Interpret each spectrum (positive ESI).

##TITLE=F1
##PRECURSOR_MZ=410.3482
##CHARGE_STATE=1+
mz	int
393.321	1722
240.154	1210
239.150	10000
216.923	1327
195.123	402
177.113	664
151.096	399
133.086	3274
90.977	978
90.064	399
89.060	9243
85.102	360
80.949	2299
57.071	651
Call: [M+NH4]+ of C21H44O6; a weak lead is 2-[2-[2-[2-(2-undecoxyethoxy)ethoxy]ethoxy]ethoxy]ethanol, CCCCCCCCCCCOCCOCCOCCOCCOCCO or something close to it. Class: Organooxygen compounds. Eluted at 23.5 min.
Peak assignments: 57.071: C4H9+; 195.123: C8H19O5+; 239.150: C10H23O6+ (loss of C11H25N)
Structure candidates for C21H44O6 [M+NH4]+, most likely first: 2-[2-[2-[2-(2-undecoxyethoxy)ethoxy]ethoxy]ethoxy]ethanol, CCCCCCCCCCCOCCOCCOCCOCCOCCO (63%); CC(C)CCCCCCCCOCCOCCOCCOCCOCCO (5%); other (32%)

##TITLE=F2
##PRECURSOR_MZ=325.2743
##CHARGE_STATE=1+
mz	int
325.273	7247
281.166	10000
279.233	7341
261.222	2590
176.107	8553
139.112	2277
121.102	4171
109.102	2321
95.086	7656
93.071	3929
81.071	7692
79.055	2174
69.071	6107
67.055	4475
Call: Composition C20H37O3+; not identified further. Eluted at 23.7 min.
Peak assignments: 67.055: C5H7+; 69.071: C5H9+; 79.055: C6H7+; 81.071: C6H9+; 93.071: C7H9+; 95.086: C7H11+; 109.102: C8H13+; 121.102: C9H13+; 139.112: C9H15O+ (loss of C11H22O2); 261.222: C18H29O+ (loss of C2H8O2); 279.233: C18H31O2+ (loss of C2H6O); 325.273: C20H37O3+ precursor

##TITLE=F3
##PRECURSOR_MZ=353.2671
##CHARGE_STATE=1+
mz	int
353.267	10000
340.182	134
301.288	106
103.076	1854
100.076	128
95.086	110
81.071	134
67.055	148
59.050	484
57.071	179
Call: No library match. Formula: undetermined. Small ions: 103.076 C5H11O2+, 100.076 C5H10NO+, 95.086 C7H11+, 81.071 C6H9+, 67.055 C5H7+. Eluted at 23.7 min.

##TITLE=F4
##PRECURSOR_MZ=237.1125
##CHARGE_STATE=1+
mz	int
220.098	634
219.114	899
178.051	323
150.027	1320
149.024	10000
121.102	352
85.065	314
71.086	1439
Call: C13H17O4+; most likely C13H16O4 as [M+H]+. No structure assigned. Class: Benzene and substituted derivatives. Eluted at 24.0 min.
Peak assignments: 71.086: C5H11+ (loss of C8H6O4); 149.024: C8H5O3+ (loss of C5H12O)
Structure candidates for C13H16O4 [M+H]+, most likely first: Monopentyl Phthalate, CCCCCOC(=O)c1ccccc1C(=O)O (18%); 2-(3-methylbutan-2-yloxycarbonyl)benzoic acid, CC(C)C(C)OC(=O)c1ccccc1C(=O)O (5%); other (77%)

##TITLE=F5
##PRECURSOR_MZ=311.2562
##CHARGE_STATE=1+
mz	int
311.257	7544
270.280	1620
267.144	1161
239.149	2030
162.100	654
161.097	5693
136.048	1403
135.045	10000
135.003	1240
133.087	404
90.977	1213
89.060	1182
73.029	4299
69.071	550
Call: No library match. Formula: undetermined. Small ions: 89.060 C4H9O2+, 69.071 C5H9+. Eluted at 24.4 min.

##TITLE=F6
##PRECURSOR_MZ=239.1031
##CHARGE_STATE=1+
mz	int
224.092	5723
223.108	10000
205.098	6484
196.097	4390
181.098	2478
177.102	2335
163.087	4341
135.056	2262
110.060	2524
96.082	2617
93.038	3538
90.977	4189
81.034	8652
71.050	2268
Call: Composition C11H15N2O4+; not identified further. Eluted at 24.4 min.
Peak assignments: 71.050: C4H7O+ (loss of C7H8N2O3); 81.034: C5H5O+ (loss of C6H10N2O3); 96.082: C6H10N+ (loss of C5H5NO4); 110.060: C6H8NO+ (loss of C5H7NO3); 135.056: C7H7N2O+ (loss of C4H8O3); 163.087: C9H11N2O+ (loss of C2H4O3); 177.102: C10H13N2O+ (loss of CH2O3); 181.098: C9H13N2O2+ (loss of C2H2O2); 196.097: C10H14NO3+ (loss of HNCO)

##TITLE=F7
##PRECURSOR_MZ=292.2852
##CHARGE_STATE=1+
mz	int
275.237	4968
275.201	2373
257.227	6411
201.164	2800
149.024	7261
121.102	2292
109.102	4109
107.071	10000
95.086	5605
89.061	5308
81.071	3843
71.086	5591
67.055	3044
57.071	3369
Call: C16H38NO3+; most likely C16H34O3 as [M+NH4]+. No structure assigned. Eluted at 24.5 min.
Peak assignments: 57.071: C4H9+; 67.055: C5H7+; 71.086: C5H11+; 81.071: C6H9+; 95.086: C7H11+ (loss of C9H27NO3); 107.071: C4H11O3+ (loss of C12H27N); 109.102: C8H13+ (loss of C8H25NO3); 121.102: C9H13+ (loss of C7H25NO3)
Structure candidates for C16H34O3 [M+NH4]+, most likely first: 2-(2-dodecoxyethoxy)ethanol, CCCCCCCCCCCCOCCOCCO (37%); other (63%)

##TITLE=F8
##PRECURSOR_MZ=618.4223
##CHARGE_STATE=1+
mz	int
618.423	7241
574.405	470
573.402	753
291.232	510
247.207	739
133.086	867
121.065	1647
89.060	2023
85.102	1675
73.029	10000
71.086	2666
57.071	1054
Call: Tentative composition C32H60NO10+. Eluted at 24.6 min.
Peak assignments: 57.071: C4H9+; 71.086: C5H11+; 73.029: C3H5O2+; 85.102: C6H13+; 89.060: C4H9O2+; 121.065: C8H9O+; 133.086: C6H13O3+; 247.207: C17H27O+; 573.402: C31H57O9+ (loss of CH3NO); 618.423: C32H60NO10+ precursor
Structure candidates for C32H56O10 [M+NH4]+, most likely first: CCCCCCCCCc1ccc(OCCOCCOCCOCCOCCOCCOCCOCCOC=O)cc1 (in silico) (10%); CCCCCCCCCc1ccc(OCCOCCOCCOCCOCCOCCOCCOCCC(=O)O)cc1 (4%); other (86%)

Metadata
Sample origin: Cyrtopodium glutiniferum
Instrument: Q Exactive Plus
Preparation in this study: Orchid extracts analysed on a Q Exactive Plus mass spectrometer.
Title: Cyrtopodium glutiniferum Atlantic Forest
